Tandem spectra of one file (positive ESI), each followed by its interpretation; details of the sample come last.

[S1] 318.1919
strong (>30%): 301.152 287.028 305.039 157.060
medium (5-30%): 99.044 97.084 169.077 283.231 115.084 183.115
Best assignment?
The ion is C15H28NO6+. This scan alone may not settle the call. Much of the strong signal is not assigned to this ion. RT = 3.1 min

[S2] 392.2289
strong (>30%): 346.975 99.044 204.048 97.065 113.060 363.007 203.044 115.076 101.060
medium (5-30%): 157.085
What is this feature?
Low-mass fragments fit 115.076 C6H11O2+, 113.060 C6H9O2+, 101.060 C5H9O2+, 99.044 C5H7O2+, 97.065 C6H9O+. RT = 3.1 min

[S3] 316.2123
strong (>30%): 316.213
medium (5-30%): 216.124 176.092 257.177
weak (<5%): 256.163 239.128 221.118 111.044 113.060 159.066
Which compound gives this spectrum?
C16H30NO5+; most likely C16H29NO5 as [M+H]+. No structure assigned. (p = 0.75). RT = 3.2 min.
Candidates for C16H29NO5 [M+H]+, with the chance of each: COC(=O)CCC(=O)OCCN1C(C)(C)CC(O)CC1(C)C, p=37%; C=C(CC(=O)OC)OOCCN1C(C)(C)CC(O)CC1(C)C, p=17%; other, p=46%
Peak assignments: 111.044 C6H7O2+; 113.060 C6H9O2+; 159.066 C7H11O4+; 176.092 C7H14NO4+; 216.124 C10H18NO4+; 221.118 C13H17O3+ loss of C3H13NO2; 239.128 C13H19O4+ loss of C3H11NO; 316.213 precursor

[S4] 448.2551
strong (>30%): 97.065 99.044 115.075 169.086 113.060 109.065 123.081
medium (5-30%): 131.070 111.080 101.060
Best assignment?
Best ion formula, uncertain: C21H38NO9+. (p = 0.59). RT = 3.1 min.
Peak assignments: 97.065 C6H9O+; 99.044 C5H7O2+; 101.060 C5H9O2+; 109.065 C7H9O+; 111.080 C7H11O+; 113.060 C6H9O2+; 115.075 C6H11O2+; 123.081 C8H11O+; 131.070 C6H11O3+; 169.086 C9H13O3+

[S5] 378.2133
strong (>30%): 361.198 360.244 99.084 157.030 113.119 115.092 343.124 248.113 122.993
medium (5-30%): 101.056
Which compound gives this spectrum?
Best ion formula, uncertain: C17H32NO8+. This scan alone may not settle the call. Much of the strong signal is not assigned to this ion. RT = 3.2 min

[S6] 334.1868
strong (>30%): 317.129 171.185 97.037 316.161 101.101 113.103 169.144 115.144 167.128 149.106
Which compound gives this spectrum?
The ion is C15H28NO7+. This scan alone may not settle the call. Much of the strong signal is not assigned to this ion. RT = 3.0 min

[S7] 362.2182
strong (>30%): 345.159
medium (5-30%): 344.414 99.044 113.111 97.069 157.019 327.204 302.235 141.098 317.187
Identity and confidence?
The ion is C17H32NO7+. This scan alone may not settle the call. Much of the strong signal is not assigned to this ion. RT = 3.1 min

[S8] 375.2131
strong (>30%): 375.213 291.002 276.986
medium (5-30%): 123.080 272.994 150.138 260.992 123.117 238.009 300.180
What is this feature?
Best ion formula, uncertain: C17H31N2O7+. Another ion of the same compound would help confirm this. RT = 3.1 min

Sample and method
Acquired on: LTQ Velos ETD
Sample: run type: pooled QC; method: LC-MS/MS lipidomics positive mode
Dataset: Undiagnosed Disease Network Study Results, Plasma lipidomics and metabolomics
